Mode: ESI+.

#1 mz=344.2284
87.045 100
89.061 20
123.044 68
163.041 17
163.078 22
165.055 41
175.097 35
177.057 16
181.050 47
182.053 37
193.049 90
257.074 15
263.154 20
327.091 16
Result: Ion formula probably C14H34NO8+. A better scan would help confirm this. RT 89 s.

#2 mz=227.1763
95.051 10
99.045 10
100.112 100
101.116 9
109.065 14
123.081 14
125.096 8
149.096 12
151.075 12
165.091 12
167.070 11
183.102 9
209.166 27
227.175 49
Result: Ion formula probably C12H23N2O2+. A better scan would help confirm this. Confidence 0.88. RT 90 s.
Peaks:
- 100.112 C6H14N+
- 109.065 C7H9O+
- 209.166 C12H21N2O+ (H2O lost)
- 227.175 C12H23N2O2+ (precursor)

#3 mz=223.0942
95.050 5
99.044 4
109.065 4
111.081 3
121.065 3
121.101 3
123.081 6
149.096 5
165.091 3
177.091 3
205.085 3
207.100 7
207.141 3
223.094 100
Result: Ion formula probably C10H16NaO4+. RT 87 s.

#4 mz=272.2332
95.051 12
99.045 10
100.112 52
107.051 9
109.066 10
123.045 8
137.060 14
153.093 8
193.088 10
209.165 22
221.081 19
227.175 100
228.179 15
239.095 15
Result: Ion formula probably C14H30N3O2+. This spectrum alone may not be enough to confirm it. Confidence 0.61. RT 86 s.
Peaks:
- 100.112 C6H14N+
- 137.060 C8H9O2+
- 209.165 C12H21N2O+ (C2H9NO lost)
- 227.175 C12H23N2O2+ (C2H7N lost)

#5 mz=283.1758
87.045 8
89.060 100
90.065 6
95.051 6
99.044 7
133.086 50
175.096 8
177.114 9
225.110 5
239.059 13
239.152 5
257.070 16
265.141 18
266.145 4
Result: Likely Hexaethylene glycol, OCCOCCOCCOCCOCCOCCO (C12H26O7, [M+H]+). A better scan would help confirm this. Confidence 0.71. RT 88 s.
Structure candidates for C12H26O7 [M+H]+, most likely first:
- Hexaethylene glycol, OCCOCCOCCOCCOCCOCCO (0.71)
- none of these (0.29)
Peaks:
- 87.045 C4H7O2+
- 89.060 C4H9O2+
- 99.044 C5H7O2+

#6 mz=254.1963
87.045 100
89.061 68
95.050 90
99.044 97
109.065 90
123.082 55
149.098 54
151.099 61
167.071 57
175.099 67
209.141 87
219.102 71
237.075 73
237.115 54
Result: Ion formula probably C11H28NO5+. A better scan would help confirm this. RT 86 s.

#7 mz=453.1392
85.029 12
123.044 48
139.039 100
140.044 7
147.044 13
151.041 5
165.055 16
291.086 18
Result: Tentatively Catechin 7-O-glucopyranoside, OCC1OC(Oc2cc(O)c3c(c2)OC(c2ccc(O)c(O)c2)C(O)C3)C(O)C(O)C1O or a related isomer (C21H24O11, [M+H]+). Confidence 0.50. RT 86 s.
Structure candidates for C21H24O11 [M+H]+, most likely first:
- Catechin 7-O-glucopyranoside, OCC1OC(Oc2cc(O)c3c(c2)OC(c2ccc(O)c(O)c2)C(O)C3)C(O)C(O)C1O (0.50)
- Catechin-5-O-glucoside, OCC1OC(Oc2cc(O)cc3c2CC(O)C(c2ccc(O)c(O)c2)O3)C(O)C(O)C1O (0.17)
- Catechin 4'-O-glucopyranoside, OCC1OC(Oc2ccc(C3Oc4cc(O)cc(O)c4CC3O)cc2O)C(O)C(O)C1O (0.07)
- Catechin 3'-glucoside, OCC1OC(Oc2cc(C3Oc4cc(O)cc(O)c4CC3O)ccc2O)C(O)C(O)C1O (0.05)
- none of these (0.21)
Peaks:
- 85.029 C4H5O2+
- 123.044 C7H7O2+
- 139.039 C7H7O3+
- 147.044 C9H7O2+
- 165.055 C9H9O3+
- 291.086 C15H15O6+

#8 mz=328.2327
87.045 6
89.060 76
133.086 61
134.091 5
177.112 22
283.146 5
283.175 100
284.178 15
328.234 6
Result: Tentatively CCOCCOCCOCCOCCOCCOCCO (C14H30O7, [M+NH4]+). Class: Organooxygen compounds. Confidence 0.62. RT 89 s.
Structure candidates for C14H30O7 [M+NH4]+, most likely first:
- CCOCCOCCOCCOCCOCCOCCO (0.62)
- none of these (0.38)
Peaks:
- 87.045 C4H7O2+
- 89.060 C4H9O2+
- 177.112 C8H17O4+
- 283.175 C12H27O7+ (C2H7N lost)
- 328.234 C14H34NO7+ (precursor)

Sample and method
Listed for the study as a whole: Homo sapiens, environmental samples
MS platform: Orbitrap (Q-Exactive)
Preparation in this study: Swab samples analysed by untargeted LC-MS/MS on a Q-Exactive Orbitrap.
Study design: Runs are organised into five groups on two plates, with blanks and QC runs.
Sample metadata: material: swab
